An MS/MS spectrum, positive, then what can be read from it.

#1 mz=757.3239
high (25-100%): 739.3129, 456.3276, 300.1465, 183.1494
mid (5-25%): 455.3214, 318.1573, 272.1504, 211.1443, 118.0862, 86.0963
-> Mass differences fit H2O to 739.3129. Small ions: 118.0862 C5H12NO2+, 86.0963 C5H12N+. Formula: undetermined. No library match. Elutes at 5.5 min.

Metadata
Source: Amycolatopsis japonicum
Instrument: Orbitrap ID-X
Study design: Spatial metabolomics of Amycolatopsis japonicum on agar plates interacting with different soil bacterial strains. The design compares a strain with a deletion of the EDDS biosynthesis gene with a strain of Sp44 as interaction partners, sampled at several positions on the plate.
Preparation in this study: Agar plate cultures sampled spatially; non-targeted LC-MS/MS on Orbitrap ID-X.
Genotype: EDDS gene deletion mutant
Setting: agar plate
Study: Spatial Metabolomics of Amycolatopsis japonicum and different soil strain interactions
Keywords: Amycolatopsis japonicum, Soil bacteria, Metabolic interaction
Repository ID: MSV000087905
